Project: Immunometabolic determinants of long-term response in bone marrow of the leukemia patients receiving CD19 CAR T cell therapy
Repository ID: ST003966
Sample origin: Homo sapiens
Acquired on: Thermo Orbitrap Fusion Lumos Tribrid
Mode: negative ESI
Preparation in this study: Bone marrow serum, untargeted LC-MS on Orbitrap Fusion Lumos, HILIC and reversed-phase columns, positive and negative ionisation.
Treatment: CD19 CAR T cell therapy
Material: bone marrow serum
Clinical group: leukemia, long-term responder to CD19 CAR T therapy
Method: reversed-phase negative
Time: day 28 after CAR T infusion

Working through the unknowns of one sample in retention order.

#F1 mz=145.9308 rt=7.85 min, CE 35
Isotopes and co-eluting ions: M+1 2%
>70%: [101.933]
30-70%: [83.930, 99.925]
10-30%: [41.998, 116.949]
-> Reads as inorganic or metal-containing ion. Confidence 0.65.

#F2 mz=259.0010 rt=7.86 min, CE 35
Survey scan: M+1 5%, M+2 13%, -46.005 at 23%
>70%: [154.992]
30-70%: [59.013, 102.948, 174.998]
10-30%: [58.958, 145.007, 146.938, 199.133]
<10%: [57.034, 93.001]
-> Formula: undetermined. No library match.

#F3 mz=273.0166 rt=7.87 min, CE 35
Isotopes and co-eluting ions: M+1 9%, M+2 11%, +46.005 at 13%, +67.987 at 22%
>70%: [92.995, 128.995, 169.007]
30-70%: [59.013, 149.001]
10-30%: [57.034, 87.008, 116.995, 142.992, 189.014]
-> Formula: undetermined. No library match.

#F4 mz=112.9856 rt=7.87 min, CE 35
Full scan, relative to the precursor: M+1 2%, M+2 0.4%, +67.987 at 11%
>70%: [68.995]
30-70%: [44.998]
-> Neutral losses: CO2 to 68.995. [M-H]- of C2HF3O2, probably Trifluoroacetic acid, O=C(O)C(F)(F)F. Class: Carboxylic acids and derivatives. Confidence 0.81.
Ranked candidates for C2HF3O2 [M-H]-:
  81% Trifluoroacetic acid, O=C(O)C(F)(F)F
  19% none of these

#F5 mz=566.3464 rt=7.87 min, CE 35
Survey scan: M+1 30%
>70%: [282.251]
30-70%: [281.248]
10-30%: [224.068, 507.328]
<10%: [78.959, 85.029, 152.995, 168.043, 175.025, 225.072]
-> Ion formula C27H53NO9P-; adduct and structure open. Much of the strong signal is not assigned to this ion.

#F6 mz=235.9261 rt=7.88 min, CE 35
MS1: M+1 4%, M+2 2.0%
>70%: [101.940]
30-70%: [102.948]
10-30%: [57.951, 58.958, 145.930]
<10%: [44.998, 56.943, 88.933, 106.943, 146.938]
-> Reads as inorganic or metal-containing ion. Confidence 0.80.

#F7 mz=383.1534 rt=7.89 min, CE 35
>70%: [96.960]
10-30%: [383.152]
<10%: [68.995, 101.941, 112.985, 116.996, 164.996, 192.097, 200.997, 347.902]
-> [M-H]- of C19H28O6S; best candidate, uncertain: 3beta-sulfooxy-16alpha-hydroxy-androst-5-en-17-one, CC12CCC3C(CC=C4CC(OS(=O)(=O)O)CCC43C)C1CC(O)C2=O. This scan alone may not settle the call. Confidence 0.50. The spectrum may be mixed.
Ranked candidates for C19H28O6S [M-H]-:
  50% 3beta-sulfooxy-16alpha-hydroxy-androst-5-en-17-one, CC12CCC3C(CC=C4CC(OS(=O)(=O)O)CCC43C)C1CC(O)C2=O
  50% none of these

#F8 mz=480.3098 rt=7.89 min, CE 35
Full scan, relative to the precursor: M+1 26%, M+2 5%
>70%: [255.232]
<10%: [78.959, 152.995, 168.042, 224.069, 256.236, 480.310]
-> C23H47NO7P-; most likely C23H48NO7P as [M-H]-. No structure assigned. Class: Glycerophospholipids. Confidence 0.99.
Ranked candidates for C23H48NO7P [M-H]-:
  30% CCCCCCCCCCCCCCCC(=O)OCC(O)COP(=O)(O)OCCN(C)C
  70% none of these
